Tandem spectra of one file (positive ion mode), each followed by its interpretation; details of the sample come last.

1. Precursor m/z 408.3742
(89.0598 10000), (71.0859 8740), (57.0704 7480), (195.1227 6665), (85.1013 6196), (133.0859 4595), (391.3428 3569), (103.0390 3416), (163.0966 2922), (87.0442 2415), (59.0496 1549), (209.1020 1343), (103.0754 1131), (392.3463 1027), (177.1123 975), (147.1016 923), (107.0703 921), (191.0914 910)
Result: By mass alone: 107.0703 C4H11O3+, 103.0390 C4H7O3+, 89.0598 C4H9O2+, 87.0442 C4H7O2+, 85.1013 C6H13+, 71.0859 C5H11+, 59.0496 C3H7O+, 57.0704 C4H9+. Possible markers: 89.0598 (polyethylene glycol unit). No formula scored well. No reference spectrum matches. Retention 4.8 min.

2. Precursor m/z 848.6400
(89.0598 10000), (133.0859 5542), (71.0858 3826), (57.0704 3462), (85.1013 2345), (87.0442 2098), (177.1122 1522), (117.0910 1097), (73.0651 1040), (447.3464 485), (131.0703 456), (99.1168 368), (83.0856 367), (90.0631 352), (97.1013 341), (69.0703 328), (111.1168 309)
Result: By mass alone: 89.0598 C4H9O2+, 87.0442 C4H7O2+, 85.1013 C6H13+, 71.0858 C5H11+, 57.0704 C4H9+. Possible markers: 89.0598 (polyethylene glycol unit). No formula scored well. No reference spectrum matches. Retention 4.8 min.

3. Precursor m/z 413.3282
(413.3244 10000) <C24H45O5+ precursor>, (95.0856 220) <C7H11+>, (81.0700 185) <C6H9+>, (109.1011 161) <C8H13+>, (71.0860 154) <C5H11+>, (57.0704 143) <C4H9+>, (69.0700 129) <C5H9+>, (83.0859 120) <C6H11+>, (159.1170 102) <C12H15+>, (121.1012 94) <C9H13+>, (97.1013 93) <C7H13+>, (107.0855 87) <C8H11+>, (85.0398 85), (93.0700 83) <C7H9+>, (123.1169 79) <C9H15+>, (161.1325 78) <C12H17+>, (135.1169 73) <C10H15+>, (207.1379 73) <C13H19O2+>
Result: Tentative composition C24H45O5+. This scan alone may not settle the call. (p = 0.89). Retention 4.8 min.

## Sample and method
Organism: Homo sapiens
MS platform: Q Exactive
Time: day 6
Material: oral cavity swab
Method: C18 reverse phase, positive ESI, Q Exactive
Extract: ethanol-water (9:1)
